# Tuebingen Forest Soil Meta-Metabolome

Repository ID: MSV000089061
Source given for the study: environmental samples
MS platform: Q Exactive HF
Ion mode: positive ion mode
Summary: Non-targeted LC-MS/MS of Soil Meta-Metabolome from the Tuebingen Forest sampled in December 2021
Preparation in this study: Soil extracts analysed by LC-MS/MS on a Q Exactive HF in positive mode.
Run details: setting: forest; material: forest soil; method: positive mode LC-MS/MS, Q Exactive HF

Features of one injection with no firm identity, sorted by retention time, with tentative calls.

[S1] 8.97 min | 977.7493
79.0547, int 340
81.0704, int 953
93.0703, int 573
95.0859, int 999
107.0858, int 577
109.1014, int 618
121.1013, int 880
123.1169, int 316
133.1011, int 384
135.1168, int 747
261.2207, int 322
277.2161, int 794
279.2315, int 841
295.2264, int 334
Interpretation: Fragments with one fitting formula: 109.1014 C8H13+, 107.0858 C8H11+, 95.0859 C7H11+, 93.0703 C7H9+, 81.0704 C6H9+, 79.0547 C6H7+.

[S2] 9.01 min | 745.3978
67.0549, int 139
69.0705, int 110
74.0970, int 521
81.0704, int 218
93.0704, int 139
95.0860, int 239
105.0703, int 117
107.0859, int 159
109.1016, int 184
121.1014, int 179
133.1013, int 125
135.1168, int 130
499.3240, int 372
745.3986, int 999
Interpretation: Fragments with one fitting formula: 109.1016 C8H13+, 107.0859 C8H11+, 105.0703 C8H9+, 95.0860 C7H11+, 93.0704 C7H9+, 81.0704 C6H9+.

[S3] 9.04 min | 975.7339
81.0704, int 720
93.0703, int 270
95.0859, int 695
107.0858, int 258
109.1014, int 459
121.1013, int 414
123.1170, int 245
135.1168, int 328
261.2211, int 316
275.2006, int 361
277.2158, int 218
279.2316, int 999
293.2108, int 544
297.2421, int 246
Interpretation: Fragments with one fitting formula: 109.1014 C8H13+, 107.0858 C8H11+, 95.0859 C7H11+, 93.0703 C7H9+, 81.0704 C6H9+.

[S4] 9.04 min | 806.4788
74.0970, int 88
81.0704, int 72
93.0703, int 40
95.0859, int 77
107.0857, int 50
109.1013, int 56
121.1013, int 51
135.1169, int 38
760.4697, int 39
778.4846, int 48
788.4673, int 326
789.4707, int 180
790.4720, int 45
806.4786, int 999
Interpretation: Mass differences fit CO to 778.4846. Fragments with one fitting formula: 109.1013 C8H13+, 107.0857 C8H11+, 95.0859 C7H11+, 93.0703 C7H9+, 81.0704 C6H9+.

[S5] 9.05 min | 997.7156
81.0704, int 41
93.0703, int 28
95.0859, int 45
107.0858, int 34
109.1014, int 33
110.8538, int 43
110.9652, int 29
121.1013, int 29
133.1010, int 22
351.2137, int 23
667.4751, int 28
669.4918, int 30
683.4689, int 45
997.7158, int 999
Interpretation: Fragments with one fitting formula: 109.1014 C8H13+, 107.0858 C8H11+, 95.0859 C7H11+, 93.0703 C7H9+.

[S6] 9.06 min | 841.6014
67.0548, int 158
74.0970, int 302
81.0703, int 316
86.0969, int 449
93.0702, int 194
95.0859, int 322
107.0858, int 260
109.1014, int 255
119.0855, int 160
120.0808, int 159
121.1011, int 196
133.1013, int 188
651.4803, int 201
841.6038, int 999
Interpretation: Fragments with one fitting formula: 120.0808 C8H10N+, 119.0855 C9H11+, 109.1014 C8H13+, 107.0858 C8H11+, 95.0859 C7H11+, 93.0702 C7H9+, 86.0969 C5H12N+, 81.0703 C6H9+. Often a marker: 120.0808 (phenylalanine immonium), 86.0969 (leucine or isoleucine immonium); isomers are possible.

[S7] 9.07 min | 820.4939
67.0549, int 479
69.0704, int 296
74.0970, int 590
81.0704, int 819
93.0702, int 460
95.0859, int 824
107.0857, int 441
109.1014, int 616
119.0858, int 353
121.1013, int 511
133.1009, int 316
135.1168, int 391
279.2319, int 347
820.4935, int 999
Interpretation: Fragments with one fitting formula: 119.0858 C9H11+, 109.1014 C8H13+, 107.0857 C8H11+, 95.0859 C7H11+, 93.0702 C7H9+, 81.0704 C6H9+, 74.0970 C4H12N+.

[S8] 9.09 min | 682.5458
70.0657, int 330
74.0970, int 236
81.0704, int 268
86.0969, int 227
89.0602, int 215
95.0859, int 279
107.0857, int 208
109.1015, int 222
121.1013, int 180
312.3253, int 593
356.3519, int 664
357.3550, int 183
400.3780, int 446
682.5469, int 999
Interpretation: Fragments with one fitting formula: 109.1015 C8H13+, 107.0857 C8H11+, 95.0859 C7H11+, 89.0602 C4H9O2+, 86.0969 C5H12N+, 81.0704 C6H9+, 74.0970 C4H12N+. Often a marker: 89.0602 (polyethylene glycol unit), 86.0969 (leucine or isoleucine immonium); isomers are possible.
